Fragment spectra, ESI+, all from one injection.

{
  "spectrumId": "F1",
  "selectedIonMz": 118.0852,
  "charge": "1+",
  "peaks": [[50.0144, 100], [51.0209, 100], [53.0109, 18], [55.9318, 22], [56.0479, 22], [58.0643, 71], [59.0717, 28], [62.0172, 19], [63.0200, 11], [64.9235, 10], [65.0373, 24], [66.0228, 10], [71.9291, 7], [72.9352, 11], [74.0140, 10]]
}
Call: Composition C5H12NO2+; not identified further. This scan alone may not settle the call. Retention 100 s.
Assigned peaks: 65.0373 C5H5+ (loss of 2 H2O + NH3) | 58.0643 C3H8N+ (loss of C2H4O2) | 56.0479 C3H6N+ (loss of C2H6O2)

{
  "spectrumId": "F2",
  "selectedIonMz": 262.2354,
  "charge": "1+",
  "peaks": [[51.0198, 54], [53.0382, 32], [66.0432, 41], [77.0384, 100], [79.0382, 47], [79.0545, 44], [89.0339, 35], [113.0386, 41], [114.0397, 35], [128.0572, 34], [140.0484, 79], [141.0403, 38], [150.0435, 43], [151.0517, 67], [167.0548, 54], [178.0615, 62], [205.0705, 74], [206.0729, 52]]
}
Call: Composition C14H32NO3+; not identified further. This scan alone may not settle the call. Some main peaks are unassigned, so the spectrum may be mixed. Retention 87 s.

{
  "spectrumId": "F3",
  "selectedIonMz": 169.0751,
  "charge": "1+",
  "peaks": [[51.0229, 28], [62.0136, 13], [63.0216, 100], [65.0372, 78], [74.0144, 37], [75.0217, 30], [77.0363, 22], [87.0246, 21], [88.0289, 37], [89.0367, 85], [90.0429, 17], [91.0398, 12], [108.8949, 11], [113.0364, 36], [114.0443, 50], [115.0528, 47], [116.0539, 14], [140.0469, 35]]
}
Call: [M+H]+ of C11H8N2; best candidate, uncertain: Norharman, c1ccc2c(c1)[nH]c1cnccc12. Retention 88 s.
Possible structures for C11H8N2 [M+H]+ (probability): Norharman, c1ccc2c(c1)[nH]c1cnccc12: 0.53 | C1=Cc2c[nH]c3cccc(c23)C=N1: 0.04 | something else: 0.43
Assigned peaks: 115.0528 C9H7+ (loss of C2H2N2) | 89.0367 C7H5+ (loss of C4H4N2) | 65.0372 C5H5+ (loss of C6H4N2) | 63.0216 C5H3+ (loss of C6H6N2) | 51.0229 C4H3+ (loss of C7H6N2)

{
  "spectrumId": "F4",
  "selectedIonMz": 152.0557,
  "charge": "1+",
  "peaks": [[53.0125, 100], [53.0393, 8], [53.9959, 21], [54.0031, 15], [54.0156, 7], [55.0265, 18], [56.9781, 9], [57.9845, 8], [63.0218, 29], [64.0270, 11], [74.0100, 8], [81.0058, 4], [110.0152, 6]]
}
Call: Composition C5H6N5O+; not identified further. This scan alone may not settle the call. Retention 81 s.
Assigned peaks: 53.9959 C2NO+ (loss of C3H6N4) | 53.0125 C2HN2+ (loss of C3H5N3O)

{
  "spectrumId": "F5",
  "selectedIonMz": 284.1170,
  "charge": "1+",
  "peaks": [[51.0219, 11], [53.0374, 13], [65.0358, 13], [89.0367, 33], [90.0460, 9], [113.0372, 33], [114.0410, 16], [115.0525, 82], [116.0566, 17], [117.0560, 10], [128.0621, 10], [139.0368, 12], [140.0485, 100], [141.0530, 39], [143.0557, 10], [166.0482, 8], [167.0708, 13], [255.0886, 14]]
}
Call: Likely formula C19H13N3 ([M+H]+, ion C19H14N3+). This scan alone may not settle the call. Retention 98 s.
Possible structures for C19H13N3 [M+H]+ (probability): Eudistomin U, c1ccc2c(-c3nccc4c3[nH]c3ccccc34)c[nH]c2c1: 0.10 | Marinoquinoline E, c1ccc2c(c1)nc(-c1c[nH]c3ccccc13)c1[nH]ccc12: 0.09 | something else: 0.81
Assigned peaks: 255.0886 C18H11N2+ (loss of CH3N) | 140.0485 C10H6N+ (loss of C9H8N2) | 115.0525 C9H7+ (loss of C10H7N3) | 113.0372 C9H5+ (loss of C10H9N3) | 89.0367 C7H5+ (loss of C12H9N3) | 53.0374 C4H5+ | 51.0219 C4H3+

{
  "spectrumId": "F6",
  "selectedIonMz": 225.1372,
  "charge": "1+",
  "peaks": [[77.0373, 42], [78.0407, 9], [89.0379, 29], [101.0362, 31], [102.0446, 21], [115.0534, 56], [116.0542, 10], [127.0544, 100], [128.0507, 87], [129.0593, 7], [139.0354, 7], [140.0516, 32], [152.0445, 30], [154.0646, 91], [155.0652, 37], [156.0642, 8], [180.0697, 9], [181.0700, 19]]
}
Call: Likely formula C15H16N2 ([M+H]+, ion C15H17N2+). This scan alone may not settle the call. Retention 90 s.
Possible structures for C15H16N2 [M+H]+ (probability): 1-butyl-9H-pyrido[3,4-b]indole, CCCCc1nccc2c1[nH]c1ccccc12: 0.21 | 1-(2-methylpropyl)-9H-pyrido[3,4-b]indole, CC(C)Cc1nccc2c1[nH]c1ccccc12: 0.15 | something else: 0.64
Assigned peaks: 154.0646 C11H8N+ (loss of C4H9N) | 127.0544 C10H7+ (loss of C5H10N2) | 115.0534 C9H7+ (loss of C6H10N2) | 89.0379 C7H5+ (loss of C8H12N2) | 77.0373 C6H5+ (loss of C9H12N2)

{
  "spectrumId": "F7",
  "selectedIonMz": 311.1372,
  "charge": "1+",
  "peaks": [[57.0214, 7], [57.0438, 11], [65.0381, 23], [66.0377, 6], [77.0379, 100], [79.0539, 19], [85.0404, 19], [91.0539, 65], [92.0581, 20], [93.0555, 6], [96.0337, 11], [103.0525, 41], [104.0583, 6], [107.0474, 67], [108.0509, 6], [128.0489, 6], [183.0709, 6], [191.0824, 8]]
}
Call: Tentatively cyclo(L-Tyr-Phe), O=C1NC(Cc2ccc(O)cc2)C(=O)NC1Cc1ccccc1 or a related isomer (C18H18N2O3, [M+H]+). Likely class: Carboxylic acids and derivatives. Retention 78 s.
Possible structures for C18H18N2O3 [M+H]+ (probability): cyclo(L-Tyr-Phe), O=C1NC(Cc2ccc(O)cc2)C(=O)NC1Cc1ccccc1: 0.33 | something else: 0.67
Assigned peaks: 191.0824 C10H11N2O2+ (loss of C8H8O) | 128.0489 C9H6N+ (loss of C9H13NO3) | 107.0474 C7H7O+ | 103.0525 C8H7+ | 91.0539 C7H7+ | 85.0404 C3H5N2O+ | 79.0539 C6H7+ | 77.0379 C6H5+ | 65.0381 C5H5+ | 57.0438 C2H5N2+

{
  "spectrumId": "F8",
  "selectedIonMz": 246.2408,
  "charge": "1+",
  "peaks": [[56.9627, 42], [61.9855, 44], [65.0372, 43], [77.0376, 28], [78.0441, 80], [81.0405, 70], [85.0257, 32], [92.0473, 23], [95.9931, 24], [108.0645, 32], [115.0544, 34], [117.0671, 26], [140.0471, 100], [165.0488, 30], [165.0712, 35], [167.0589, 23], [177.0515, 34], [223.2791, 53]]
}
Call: Ion formula probably C14H32NO2+. This scan alone may not settle the call. Some main peaks are unassigned, so the spectrum may be mixed. Retention 102 s.

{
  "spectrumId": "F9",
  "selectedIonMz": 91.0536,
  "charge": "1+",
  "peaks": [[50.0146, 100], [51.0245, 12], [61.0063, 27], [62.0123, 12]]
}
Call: Composition C7H7+; not identified further. This scan alone may not settle the call. Retention 81 s.

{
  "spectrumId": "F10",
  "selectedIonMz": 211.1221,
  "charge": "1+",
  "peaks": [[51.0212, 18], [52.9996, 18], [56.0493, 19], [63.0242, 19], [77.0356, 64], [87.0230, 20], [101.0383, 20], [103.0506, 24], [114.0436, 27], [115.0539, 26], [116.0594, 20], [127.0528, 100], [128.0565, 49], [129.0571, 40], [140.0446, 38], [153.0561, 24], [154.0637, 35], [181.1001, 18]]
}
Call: Likely formula C14H14N2 ([M+H]+, ion C14H15N2+). This scan alone may not settle the call. Retention 86 s.
Possible structures for C14H14N2 [M+H]+ (probability): 1-propyl-9H-pyrido[3,4-b]indole, CCCc1nccc2c1[nH]c1ccccc12: 0.37 | something else: 0.63
Assigned peaks: 154.0637 C11H8N+ (loss of C3H7N) | 127.0528 C10H7+ (loss of C4H8N2) | 115.0539 C9H7+ (loss of C5H8N2) | 101.0383 C8H5+ (loss of C6H10N2) | 63.0242 C5H3+ (loss of C9H12N2) | 56.0493 C3H6N+ (loss of C11H9N) | 51.0212 C4H3+ (loss of C10H12N2)

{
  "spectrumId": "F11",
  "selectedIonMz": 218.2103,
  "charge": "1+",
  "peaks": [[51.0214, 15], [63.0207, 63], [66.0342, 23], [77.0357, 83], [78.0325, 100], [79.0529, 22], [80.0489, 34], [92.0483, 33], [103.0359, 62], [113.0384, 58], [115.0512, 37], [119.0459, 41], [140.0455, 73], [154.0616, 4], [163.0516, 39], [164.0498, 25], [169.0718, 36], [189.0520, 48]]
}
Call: Ion formula probably C12H28NO2+. This scan alone may not settle the call. Some main peaks are unassigned, so the spectrum may be mixed. Retention 86 s.

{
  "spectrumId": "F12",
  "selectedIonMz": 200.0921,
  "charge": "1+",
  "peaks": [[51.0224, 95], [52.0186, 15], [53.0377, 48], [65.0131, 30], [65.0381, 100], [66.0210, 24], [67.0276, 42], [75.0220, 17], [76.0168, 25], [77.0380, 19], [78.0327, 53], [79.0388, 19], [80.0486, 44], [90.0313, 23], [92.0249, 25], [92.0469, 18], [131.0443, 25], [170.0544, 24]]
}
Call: Candidate ion formulas, none certain: C10H10N5+ (72% of fragment height); C9H14NO4+ (69% of fragment height). Under C10H10N5+: fragment formulas: 92.0249 C4H2N3+, 80.0486 C5H6N+, 78.0327 C5H4N+, 77.0380 C6H5+, 67.0276 C3H3N2+, 65.0381 C5H5+, 65.0131 C3HN2+, 53.0377 C4H5+, 52.0186 C3H2N+, 51.0224 C4H3+. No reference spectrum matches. Retention 104 s.

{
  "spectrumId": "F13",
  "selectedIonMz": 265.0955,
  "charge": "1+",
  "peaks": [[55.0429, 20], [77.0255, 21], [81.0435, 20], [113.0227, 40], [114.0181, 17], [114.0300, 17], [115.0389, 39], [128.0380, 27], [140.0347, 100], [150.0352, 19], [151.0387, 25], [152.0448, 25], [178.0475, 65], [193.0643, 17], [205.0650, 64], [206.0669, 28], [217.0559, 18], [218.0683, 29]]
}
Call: Composition C16H13N2O2+; not identified further. This scan alone may not settle the call. Some main peaks are unassigned, so the spectrum may be mixed. Retention 85 s.

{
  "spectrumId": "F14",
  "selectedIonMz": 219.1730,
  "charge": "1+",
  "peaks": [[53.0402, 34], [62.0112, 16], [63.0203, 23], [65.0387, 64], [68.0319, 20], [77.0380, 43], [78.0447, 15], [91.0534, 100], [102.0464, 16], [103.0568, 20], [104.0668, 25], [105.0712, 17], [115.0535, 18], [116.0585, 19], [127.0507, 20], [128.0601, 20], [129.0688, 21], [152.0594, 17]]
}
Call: Likely formula C15H22O ([M+H]+, ion C15H23O+). This scan alone may not settle the call. Retention 109 s.
Assigned peaks: 115.0535 C9H7+ (loss of C6H16O) | 105.0712 C8H9+ (loss of C7H14O) | 91.0534 C7H7+ (loss of C8H16O) | 77.0380 C6H5+ (loss of C9H18O) | 65.0387 C5H5+ (loss of C10H18O)

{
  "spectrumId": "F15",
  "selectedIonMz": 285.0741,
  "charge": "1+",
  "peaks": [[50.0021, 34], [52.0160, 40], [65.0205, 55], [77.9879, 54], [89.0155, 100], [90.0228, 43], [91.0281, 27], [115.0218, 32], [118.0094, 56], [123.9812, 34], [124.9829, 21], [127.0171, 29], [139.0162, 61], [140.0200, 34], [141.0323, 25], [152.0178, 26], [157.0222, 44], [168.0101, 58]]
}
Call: Composition C16H13O5+; not identified further. This scan alone may not settle the call. Some main peaks are unassigned, so the spectrum may be mixed. Retention 94 s.

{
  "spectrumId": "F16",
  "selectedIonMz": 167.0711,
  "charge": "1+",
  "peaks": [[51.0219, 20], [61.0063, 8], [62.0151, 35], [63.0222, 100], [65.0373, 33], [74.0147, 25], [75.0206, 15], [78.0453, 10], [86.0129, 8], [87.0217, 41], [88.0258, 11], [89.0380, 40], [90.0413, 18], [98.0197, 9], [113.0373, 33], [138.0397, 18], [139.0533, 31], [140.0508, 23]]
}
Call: Candidate ion formulas, none certain: C9H11O3+ (63% of fragment height). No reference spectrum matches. Retention 105 s.

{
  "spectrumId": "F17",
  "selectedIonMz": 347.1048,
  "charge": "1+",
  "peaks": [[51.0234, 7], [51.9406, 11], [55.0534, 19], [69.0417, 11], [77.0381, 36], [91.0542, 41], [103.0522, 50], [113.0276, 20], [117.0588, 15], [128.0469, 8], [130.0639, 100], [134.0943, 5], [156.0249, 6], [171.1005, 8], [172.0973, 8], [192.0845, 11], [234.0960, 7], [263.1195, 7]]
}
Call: Low-mass fragments fit 91.0542 C7H7+, 55.0534 C4H7+, 51.0234 C4H3+. No formula scored well. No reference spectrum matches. Retention 78 s.

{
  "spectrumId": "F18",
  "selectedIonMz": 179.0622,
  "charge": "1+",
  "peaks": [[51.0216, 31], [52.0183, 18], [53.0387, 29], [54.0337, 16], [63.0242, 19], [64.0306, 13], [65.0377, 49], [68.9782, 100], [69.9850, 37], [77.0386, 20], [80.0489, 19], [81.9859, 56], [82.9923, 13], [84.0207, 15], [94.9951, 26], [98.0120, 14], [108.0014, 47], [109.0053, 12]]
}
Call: Ion formula probably C9H11N2S+. Retention 79 s.
Assigned peaks: 94.9951 C5H3S+ (loss of C4H8N2) | 80.0489 C5H6N+ (loss of C4H5NS) | 77.0386 C6H5+ (loss of C3H6N2S) | 68.9782 C3HS+ (loss of C6H10N2) | 65.0377 C5H5+ (loss of C4H6N2S) | 63.0242 C5H3+ (loss of C4H8N2S) | 54.0337 C3H4N+ (loss of C6H7NS) | 53.0387 C4H5+ (loss of C5H6N2S) | 52.0183 C3H2N+ (loss of C6H9NS) | 51.0216 C4H3+ (loss of C5H8N2S)

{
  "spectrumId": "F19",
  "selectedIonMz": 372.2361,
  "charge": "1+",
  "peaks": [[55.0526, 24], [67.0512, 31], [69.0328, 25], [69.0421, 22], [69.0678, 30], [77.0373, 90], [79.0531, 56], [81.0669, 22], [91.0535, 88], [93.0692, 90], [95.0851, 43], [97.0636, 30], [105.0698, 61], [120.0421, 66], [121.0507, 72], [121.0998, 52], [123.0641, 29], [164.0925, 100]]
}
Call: Ion formula probably C19H34NO6+. Retention 86 s.
Assigned peaks: 164.0925 C6H14NO4+ | 123.0641 C4H11O4+ | 121.0998 C9H13+ | 121.0507 C4H9O4+ | 105.0698 C8H9+ | 97.0636 C6H9O+ | 95.0851 C7H11+ | 93.0692 C7H9+ | 91.0535 C7H7+ | 79.0531 C6H7+ | 77.0373 C6H5+ | 69.0328 C4H5O+ | 55.0526 C4H7+

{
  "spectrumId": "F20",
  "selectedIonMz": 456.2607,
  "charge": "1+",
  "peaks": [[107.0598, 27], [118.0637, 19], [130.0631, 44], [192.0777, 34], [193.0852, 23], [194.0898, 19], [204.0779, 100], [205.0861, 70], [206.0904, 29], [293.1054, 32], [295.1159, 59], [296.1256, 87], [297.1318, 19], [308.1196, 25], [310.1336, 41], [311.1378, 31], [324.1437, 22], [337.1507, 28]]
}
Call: No formula scored well. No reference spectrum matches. Retention 99 s.

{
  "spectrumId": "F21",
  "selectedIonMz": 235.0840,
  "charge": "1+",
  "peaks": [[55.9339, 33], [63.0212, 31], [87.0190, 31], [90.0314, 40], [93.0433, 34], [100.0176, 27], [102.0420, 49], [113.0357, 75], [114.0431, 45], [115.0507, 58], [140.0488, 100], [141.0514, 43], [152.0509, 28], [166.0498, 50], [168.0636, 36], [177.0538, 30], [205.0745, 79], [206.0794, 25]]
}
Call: Composition C15H11N2O+; not identified further. This scan alone may not settle the call. Some main peaks are unassigned, so the spectrum may be mixed. Retention 105 s.

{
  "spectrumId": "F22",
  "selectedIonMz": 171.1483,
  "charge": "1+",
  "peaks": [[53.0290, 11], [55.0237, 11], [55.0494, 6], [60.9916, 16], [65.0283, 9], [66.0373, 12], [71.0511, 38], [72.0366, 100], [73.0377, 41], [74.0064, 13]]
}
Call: Composition C9H19N2O+; not identified further. This scan alone may not settle the call. Some main peaks are unassigned, so the spectrum may be mixed. Retention 95 s.

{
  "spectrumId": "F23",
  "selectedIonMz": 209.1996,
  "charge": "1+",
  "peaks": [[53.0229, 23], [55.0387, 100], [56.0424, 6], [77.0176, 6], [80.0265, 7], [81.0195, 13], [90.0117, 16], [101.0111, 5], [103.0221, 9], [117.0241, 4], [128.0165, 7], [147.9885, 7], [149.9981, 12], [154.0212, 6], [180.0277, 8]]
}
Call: Ion formula probably C13H25N2+. This scan alone may not settle the call. Some main peaks are unassigned, so the spectrum may be mixed. Retention 95 s.

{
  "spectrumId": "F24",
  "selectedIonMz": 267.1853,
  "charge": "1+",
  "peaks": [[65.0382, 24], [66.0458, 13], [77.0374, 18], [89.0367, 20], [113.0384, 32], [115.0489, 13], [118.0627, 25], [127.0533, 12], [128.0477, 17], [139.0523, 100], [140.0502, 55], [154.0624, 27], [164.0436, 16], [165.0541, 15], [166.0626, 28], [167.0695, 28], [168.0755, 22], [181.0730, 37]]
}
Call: Reads as calcium adduct ion (CaC14H29NO+). Retention 108 s.

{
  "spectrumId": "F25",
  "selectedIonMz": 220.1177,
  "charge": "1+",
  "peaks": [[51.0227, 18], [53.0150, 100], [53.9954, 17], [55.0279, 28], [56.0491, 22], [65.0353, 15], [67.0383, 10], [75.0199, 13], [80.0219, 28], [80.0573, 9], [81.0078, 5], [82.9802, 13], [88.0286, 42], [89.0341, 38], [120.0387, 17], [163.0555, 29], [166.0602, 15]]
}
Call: Ion formula probably C10H14N5O+. This scan alone may not settle the call. Some main peaks are unassigned, so the spectrum may be mixed. Retention 82 s.

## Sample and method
Organism: Antarctic bacteria
Instrument: Agilent QTOF
Run details: medium: ISP2
Title: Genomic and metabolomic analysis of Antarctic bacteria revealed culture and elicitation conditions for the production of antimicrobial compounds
Tags: Metabolome, Antarctic, Bacteria
